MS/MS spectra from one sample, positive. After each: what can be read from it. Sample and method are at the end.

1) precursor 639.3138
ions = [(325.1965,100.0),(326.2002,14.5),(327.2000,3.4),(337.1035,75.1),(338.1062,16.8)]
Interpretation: Ranked ion formulas (unconfirmed): C34H48NaO10+, score 0.12. Observed at 7.8 min.

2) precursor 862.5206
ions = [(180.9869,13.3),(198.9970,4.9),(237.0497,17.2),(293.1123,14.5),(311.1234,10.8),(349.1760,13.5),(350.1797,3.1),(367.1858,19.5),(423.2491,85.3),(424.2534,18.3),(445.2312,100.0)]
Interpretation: Tentative composition C40H82NO14P2+. Another ion of the same compound would help confirm this. Observed at 7.8 min.
Assigned peaks: 445.2312 = C21H35NO9+•; 423.2491 = C20H40O7P+; 367.1858 = C16H32O7P+; 349.1760 = C16H30O6P+; 311.1234 = C12H24O7P+

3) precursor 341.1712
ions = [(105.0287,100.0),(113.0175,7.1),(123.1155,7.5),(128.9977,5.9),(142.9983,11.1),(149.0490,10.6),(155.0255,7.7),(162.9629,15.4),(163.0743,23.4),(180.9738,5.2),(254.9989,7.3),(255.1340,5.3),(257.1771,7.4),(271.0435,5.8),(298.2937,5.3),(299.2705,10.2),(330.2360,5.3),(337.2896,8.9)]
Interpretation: Tentative composition C16H30KO5+. Another ion of the same compound would help confirm this. Much of the strong signal is not assigned to this ion. Observed at 7.8 min.

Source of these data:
Source: Homo sapiens
Mass spectrometer: maXis
Study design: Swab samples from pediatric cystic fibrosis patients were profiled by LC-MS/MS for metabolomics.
Method: maXis LC-MS/MS
Clinical group: pediatric cystic fibrosis
Data set: Pediatric CF samples
